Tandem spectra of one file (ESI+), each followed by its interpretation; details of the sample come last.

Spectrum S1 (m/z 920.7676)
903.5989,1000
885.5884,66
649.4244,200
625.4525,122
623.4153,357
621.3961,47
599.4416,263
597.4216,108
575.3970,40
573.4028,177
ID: The ion is C59H102NO6+. A better scan would help confirm this. Much of the strong signal is not assigned to this ion. RT = 1584 s

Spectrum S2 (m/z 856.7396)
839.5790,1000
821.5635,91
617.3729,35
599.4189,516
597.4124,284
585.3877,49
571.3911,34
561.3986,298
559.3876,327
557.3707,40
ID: The ion is C54H98NO6+. A better scan would help confirm this. Much of the strong signal is not assigned to this ion. RT = 1589 s

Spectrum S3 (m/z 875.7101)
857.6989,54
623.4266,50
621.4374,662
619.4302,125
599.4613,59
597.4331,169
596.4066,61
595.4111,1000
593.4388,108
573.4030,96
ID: The ion is C55H96NaO6+. A better scan would help confirm this. Much of the strong signal is not assigned to this ion. RT = 1599 s

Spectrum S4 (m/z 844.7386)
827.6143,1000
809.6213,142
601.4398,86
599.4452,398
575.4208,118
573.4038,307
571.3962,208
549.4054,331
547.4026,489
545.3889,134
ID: Tentative composition C53H98NO6+. Much of the strong signal is not assigned to this ion. RT = 1601 s

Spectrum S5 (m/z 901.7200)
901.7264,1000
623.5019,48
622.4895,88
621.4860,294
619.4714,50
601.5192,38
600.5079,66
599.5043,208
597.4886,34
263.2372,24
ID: Tentative composition C57H98NaO6+. RT = 1601 s.
Fragment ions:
  263.2372: C18H31O+
  597.4886: C39H65O4+
  599.5043: C39H67O4+
  901.7264: C57H98NaO6+ (precursor)

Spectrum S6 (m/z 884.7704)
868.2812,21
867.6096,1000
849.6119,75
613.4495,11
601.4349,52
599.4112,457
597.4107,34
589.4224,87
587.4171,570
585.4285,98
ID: Tentative composition C56H102NO6+. A better scan would help confirm this. Much of the strong signal is not assigned to this ion. RT = 1612 s

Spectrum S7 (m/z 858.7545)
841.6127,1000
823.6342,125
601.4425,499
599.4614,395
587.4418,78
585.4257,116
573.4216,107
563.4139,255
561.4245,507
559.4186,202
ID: Tentative composition C54H100NO6+. Much of the strong signal is not assigned to this ion. RT = 1618 s

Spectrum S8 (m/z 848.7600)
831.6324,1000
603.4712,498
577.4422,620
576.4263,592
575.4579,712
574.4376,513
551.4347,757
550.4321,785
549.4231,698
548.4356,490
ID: Tentative composition C53H100NO6+. What was isolated is the M+2 isotope of that ion. RT = 1620 s

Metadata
Species: Homo sapiens
MS platform: LTQ Velos ETD
Material: blood plasma
Clinical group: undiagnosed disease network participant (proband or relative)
Method: LC-MS/MS lipidomics, positive mode
Title: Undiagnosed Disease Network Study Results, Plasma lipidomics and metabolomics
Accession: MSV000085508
